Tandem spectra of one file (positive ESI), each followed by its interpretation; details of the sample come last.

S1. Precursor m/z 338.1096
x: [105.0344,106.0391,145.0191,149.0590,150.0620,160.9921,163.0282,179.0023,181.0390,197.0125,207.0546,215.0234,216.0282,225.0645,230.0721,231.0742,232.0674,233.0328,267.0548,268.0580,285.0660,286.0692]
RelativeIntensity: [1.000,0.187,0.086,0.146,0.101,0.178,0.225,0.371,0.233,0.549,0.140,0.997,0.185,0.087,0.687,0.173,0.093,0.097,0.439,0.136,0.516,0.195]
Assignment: Best ion formula, uncertain: C18H18NaO5+. The selected precursor is its M+1 isotope peak. RT 3.8 min.

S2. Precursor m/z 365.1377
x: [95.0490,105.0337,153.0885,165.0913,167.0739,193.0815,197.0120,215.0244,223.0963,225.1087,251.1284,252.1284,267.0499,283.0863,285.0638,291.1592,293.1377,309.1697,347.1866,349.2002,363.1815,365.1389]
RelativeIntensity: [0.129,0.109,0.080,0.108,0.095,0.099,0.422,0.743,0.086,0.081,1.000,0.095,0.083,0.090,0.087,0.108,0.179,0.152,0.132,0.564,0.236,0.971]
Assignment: Best ion formula, uncertain: C20H22NaO5+. A better scan would help confirm this. RT 3.8 min.

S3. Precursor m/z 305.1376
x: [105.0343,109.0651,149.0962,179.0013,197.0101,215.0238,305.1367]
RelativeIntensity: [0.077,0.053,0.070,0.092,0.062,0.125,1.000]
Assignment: Best ion formula, uncertain: C15H22NaO5+. A better scan would help confirm this. RT 3.9 min.

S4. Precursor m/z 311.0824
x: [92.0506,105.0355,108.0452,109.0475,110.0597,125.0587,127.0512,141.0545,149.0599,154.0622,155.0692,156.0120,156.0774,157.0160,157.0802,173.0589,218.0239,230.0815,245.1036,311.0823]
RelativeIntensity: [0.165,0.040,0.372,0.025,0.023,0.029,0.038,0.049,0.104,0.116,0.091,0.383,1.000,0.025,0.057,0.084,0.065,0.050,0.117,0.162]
assignment: ["C6H6N+",null,"C6H6NO+",null,null,null,null,"C7H9O3+ (C5H6N4OS lost)","C9H9O2+ (C3H6N4O2S lost)","C6H8N3O2+ (C6H7NO2S lost)",null,"C6H6NO2S+ (C6H9N3O2 lost)","C6H10N3O2+ (C6H5NO2S lost)",null,null,null,"C6H8N3O4S+ (C6H7N lost)",null,"C12H13N4O2+ (H2O2S lost)","C12H15N4O4S+ precursor"]
Assignment: Likely Sulfadimethoxine, COc1cc(NS(=O)(=O)c2ccc(N)cc2)nc(OC)n1 (C12H14N4O4S, [M+H]+). Likely class: Benzene and substituted derivatives. Estimated probability 0.79. RT 3.9 min.
Ranked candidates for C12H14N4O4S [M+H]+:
  Sulfadimethoxine, COc1cc(NS(=O)(=O)c2ccc(N)cc2)nc(OC)n1 (79%)
  sulphamoprine, COc1cc(OC)nc(NS(=O)(=O)c2ccc(N)cc2)n1 (9%)
  Sulfadoxine, COc1ncnc(NS(=O)(=O)c2ccc(N)cc2)c1OC (5%)
  none of these (7%)

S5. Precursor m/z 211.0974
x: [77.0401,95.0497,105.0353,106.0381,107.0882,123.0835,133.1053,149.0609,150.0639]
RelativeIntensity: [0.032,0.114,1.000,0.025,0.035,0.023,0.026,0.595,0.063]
assignment: [null,"C6H7O+ (C5H8O3 lost)","C7H5O+ benzoyl",null,null,null,null,"C9H9O2+ (C2H6O2 lost)",null]
Assignment: Likely 2-(2-Hydroxyethoxy)ethyl benzoate, O=C(OCCOCCO)c1ccccc1 (C11H14O4, [M+H]+). Likely class: Benzene and substituted derivatives. Estimated probability 0.75. RT 4.0 min.
Ranked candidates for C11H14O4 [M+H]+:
  2-(2-Hydroxyethoxy)ethyl benzoate, O=C(OCCOCCO)c1ccccc1 (75%)
  none of these (25%)

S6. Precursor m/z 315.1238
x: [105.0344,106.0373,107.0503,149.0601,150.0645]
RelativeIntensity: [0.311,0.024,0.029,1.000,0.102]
assignment: ["C7H5O+",null,null,"C9H9O2+ (C9H10O3 lost)",null]
Assignment: Tentatively Diethylene glycol dibenzoate, O=C(OCCOCCOC(=O)c1ccccc1)c1ccccc1 (C18H18O5, [M+H]+). Estimated probability 0.56. RT 4.1 min.
Ranked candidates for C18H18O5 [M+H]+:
  Diethylene glycol dibenzoate, O=C(OCCOCCOC(=O)c1ccccc1)c1ccccc1 (56%)
  none of these (44%)

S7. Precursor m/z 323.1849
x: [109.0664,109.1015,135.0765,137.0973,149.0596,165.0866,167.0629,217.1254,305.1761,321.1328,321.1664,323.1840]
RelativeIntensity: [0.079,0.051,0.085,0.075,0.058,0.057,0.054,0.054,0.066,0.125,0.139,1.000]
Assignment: Best ion formula, uncertain: C18H27O5+. A better scan would help confirm this. RT 4.1 min.

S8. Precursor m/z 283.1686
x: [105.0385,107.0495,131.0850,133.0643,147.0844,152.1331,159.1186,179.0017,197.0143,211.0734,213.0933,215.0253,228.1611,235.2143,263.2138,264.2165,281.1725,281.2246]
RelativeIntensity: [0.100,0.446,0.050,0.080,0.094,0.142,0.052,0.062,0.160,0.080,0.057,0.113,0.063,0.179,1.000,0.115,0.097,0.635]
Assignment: Best ion formula, uncertain: C19H23O2+. A better scan would help confirm this. Much of the strong signal is not assigned to this ion. RT 4.1 min.

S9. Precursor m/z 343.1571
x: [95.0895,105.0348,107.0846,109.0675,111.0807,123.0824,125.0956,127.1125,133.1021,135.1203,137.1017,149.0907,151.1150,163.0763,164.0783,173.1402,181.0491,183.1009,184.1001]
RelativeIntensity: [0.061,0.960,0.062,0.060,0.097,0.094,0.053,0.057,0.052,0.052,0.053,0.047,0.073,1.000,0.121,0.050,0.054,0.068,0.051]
assignment: [null,"C7H5O+","C8H11+",null,"C7H11O+","C8H11O+","C8H13O+","C8H15O+","C10H13+",null,null,null,null,"C10H11O2+ (C10H12O3 lost)",null,null,"C9H9O4+ (C11H14O lost)","C10H15O3+ (C10H8O2 lost)",null]
Assignment: [M+H]+ of C20H22O5; a weak lead is Di(propylene glycol) dibenzoate, CC(COCC(C)OC(=O)c1ccccc1)OC(=O)c1ccccc1 or something close to it. A better scan would help confirm this. Estimated probability 0.54. RT 4.3 min.
Ranked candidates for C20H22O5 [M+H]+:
  Di(propylene glycol) dibenzoate, CC(COCC(C)OC(=O)c1ccccc1)OC(=O)c1ccccc1 (37%)
  2-(2-benzoyloxypropoxy)propyl benzoate, CC(COC(=O)c1ccccc1)OCC(C)OC(=O)c1ccccc1 (22%)
  3-(3-benzoyloxypropoxy)propyl benzoate, O=C(OCCCOCCCOC(=O)c1ccccc1)c1ccccc1 (9%)
  3-(2-benzoyloxypropoxy)propyl benzoate, CC(COCCCOC(=O)c1ccccc1)OC(=O)c1ccccc1 (4%)
  none of these (28%)

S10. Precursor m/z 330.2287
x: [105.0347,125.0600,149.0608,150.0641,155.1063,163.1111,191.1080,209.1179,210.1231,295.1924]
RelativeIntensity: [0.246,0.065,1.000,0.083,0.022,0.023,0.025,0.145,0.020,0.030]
assignment: ["C7H5O+","C7H9O2+","C9H9O2+ (C8H23NO3 lost)",null,null,null,null,null,null,null]
Assignment: Likely formula C17H28O5 ([M+NH4]+, ion C17H32NO5+). A better scan would help confirm this. Estimated probability 0.76. RT 4.3 min.

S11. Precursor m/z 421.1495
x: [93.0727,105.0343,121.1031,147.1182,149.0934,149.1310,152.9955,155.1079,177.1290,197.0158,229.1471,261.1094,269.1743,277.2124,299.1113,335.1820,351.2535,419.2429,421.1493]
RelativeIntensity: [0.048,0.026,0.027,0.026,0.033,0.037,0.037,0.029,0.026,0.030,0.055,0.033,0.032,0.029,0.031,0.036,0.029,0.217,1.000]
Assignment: Best ion formula, uncertain: C19H26NaO9+. A better scan would help confirm this. RT 4.5 min.

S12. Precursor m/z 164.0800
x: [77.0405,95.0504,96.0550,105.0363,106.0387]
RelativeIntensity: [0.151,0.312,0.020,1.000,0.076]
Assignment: Best ion formula, uncertain: C10H11O2+. The selected precursor is its M+1 isotope peak. RT 4.5 min.

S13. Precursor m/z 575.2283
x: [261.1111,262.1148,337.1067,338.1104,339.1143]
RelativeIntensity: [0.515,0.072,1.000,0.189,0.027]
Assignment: Best ion formula, uncertain: C31H36NaO9+. Estimated probability 0.60. RT 4.6 min.

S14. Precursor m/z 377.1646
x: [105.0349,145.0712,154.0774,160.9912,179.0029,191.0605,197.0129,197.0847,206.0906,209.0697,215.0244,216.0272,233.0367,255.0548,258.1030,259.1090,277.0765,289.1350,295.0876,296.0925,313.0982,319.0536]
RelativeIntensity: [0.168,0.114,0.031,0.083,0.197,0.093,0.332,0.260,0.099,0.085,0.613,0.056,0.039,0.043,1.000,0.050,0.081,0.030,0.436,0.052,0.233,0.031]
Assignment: Ranked ion formulas (unconfirmed): C18H25N4O3S+, score 0.13. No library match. RT 4.6 min.

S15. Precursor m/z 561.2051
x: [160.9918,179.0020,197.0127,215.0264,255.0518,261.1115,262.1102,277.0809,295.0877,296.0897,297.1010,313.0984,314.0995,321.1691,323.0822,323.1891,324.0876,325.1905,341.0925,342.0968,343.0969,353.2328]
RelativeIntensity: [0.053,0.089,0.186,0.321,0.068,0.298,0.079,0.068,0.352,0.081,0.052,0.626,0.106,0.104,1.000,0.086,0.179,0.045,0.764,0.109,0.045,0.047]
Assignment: Ranked ion formulas (unconfirmed): C27H33N2O11+, score 0.20. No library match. RT 4.6 min.

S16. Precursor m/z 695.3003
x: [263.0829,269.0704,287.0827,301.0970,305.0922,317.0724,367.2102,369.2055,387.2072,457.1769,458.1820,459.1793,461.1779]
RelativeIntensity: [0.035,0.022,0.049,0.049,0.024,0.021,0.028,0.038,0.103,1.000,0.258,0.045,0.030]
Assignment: Ranked ion formulas (unconfirmed): C28H47N4O16+, score 0.09. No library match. RT 4.6 min.

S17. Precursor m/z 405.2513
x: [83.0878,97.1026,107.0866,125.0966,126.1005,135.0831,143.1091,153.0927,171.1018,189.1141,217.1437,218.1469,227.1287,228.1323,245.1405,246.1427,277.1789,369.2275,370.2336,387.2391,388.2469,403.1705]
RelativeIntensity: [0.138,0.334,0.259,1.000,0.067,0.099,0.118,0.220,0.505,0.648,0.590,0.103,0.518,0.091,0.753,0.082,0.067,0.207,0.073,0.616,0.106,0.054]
assignment: [null,"C7H13+","C8H11+","C8H13O+",null,null,null,"C9H13O2+","C9H15O3+","C9H17O4+","C11H21O4+ (C9H16O4 lost)",null,"C12H19O4+ (C8H18O4 lost)",null,"C12H21O5+ (C8H16O3 lost)",null,"C17H25O3+ (C3H12O5 lost)","C20H33O6+ (2 H2O lost)",null,"C20H35O7+ (H2O lost)",null,null]
Assignment: Best ion formula, uncertain: C20H37O8+. RT 4.7 min.

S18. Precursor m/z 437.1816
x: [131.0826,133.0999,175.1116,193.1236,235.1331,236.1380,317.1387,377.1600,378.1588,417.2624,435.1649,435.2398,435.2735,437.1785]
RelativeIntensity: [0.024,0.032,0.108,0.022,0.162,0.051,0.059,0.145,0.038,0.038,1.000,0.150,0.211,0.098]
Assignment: Best ion formula, uncertain: C20H30NaO9+. A better scan would help confirm this. RT 4.8 min.

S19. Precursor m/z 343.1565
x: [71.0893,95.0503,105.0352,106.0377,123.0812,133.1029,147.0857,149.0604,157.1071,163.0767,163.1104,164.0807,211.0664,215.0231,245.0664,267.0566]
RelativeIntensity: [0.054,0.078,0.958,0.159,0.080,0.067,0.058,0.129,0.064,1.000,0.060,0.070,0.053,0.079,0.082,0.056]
assignment: [null,"C6H7O+","C7H5O+",null,"C8H11O+","C10H13+",null,"C9H9O2+ (C11H14O3 lost)",null,"C10H11O2+ (C10H12O3 lost)","C11H15O+ (C9H8O4 lost)",null,null,null,null,null]
Assignment: Tentatively Di(propylene glycol) dibenzoate, CC(COCC(C)OC(=O)c1ccccc1)OC(=O)c1ccccc1 (C20H22O5, [M+H]+). Likely class: Benzene and substituted derivatives. Estimated probability 0.58. RT 4.8 min.
Ranked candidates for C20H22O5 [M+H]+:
  Di(propylene glycol) dibenzoate, CC(COCC(C)OC(=O)c1ccccc1)OC(=O)c1ccccc1 (58%)
  2-(2-benzoyloxypropoxy)propyl benzoate, CC(COC(=O)c1ccccc1)OCC(C)OC(=O)c1ccccc1 (11%)
  3-(3-benzoyloxypropoxy)propyl benzoate, O=C(OCCCOCCCOC(=O)c1ccccc1)c1ccccc1 (10%)
  2-(1-benzoyloxypropan-2-yloxy)propyl benzoate, CC(COC(=O)c1ccccc1)OC(C)COC(=O)c1ccccc1 (9%)
  none of these (12%)

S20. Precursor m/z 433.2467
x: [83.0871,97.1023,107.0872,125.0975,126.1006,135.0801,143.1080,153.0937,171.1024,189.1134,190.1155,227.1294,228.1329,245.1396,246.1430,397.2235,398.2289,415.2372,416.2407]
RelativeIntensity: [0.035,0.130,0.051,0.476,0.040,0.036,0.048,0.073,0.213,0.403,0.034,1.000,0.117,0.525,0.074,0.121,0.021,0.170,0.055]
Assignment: Likely magnesium adduct ion: MgC18H39N3O5S+. Estimated probability 0.54. RT 4.9 min.

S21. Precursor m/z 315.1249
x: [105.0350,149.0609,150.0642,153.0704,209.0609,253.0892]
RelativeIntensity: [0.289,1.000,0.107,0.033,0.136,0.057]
assignment: ["C7H5O+","C9H9O2+ (C9H10O3 lost)",null,null,"C14H9O2+ (C4H10O3 lost)","C16H13O3+ (C2H6O2 lost)"]
Assignment: [M+H]+ of C18H18O5; probably Diethylene glycol dibenzoate, O=C(OCCOCCOC(=O)c1ccccc1)c1ccccc1 or a near isomer. Estimated probability 0.88. RT 4.9 min.
Ranked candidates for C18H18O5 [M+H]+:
  Diethylene glycol dibenzoate, O=C(OCCOCCOC(=O)c1ccccc1)c1ccccc1 (48%)
  none of these (52%)

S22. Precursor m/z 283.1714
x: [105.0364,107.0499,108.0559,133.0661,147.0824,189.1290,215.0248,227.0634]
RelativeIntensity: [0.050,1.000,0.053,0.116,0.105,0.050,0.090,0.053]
assignment: [null,"C7H7O+ (C12H16O lost)",null,"C9H9O+ (C10H14O lost)","C10H11O+ (C9H12O lost)","C13H17O+ (C6H6O lost)",null,null]
Assignment: Best ion formula, uncertain: C19H23O2+. A better scan would help confirm this. Estimated probability 0.89. RT 4.9 min.

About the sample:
Species: Homo sapiens
MS platform: maXis
Study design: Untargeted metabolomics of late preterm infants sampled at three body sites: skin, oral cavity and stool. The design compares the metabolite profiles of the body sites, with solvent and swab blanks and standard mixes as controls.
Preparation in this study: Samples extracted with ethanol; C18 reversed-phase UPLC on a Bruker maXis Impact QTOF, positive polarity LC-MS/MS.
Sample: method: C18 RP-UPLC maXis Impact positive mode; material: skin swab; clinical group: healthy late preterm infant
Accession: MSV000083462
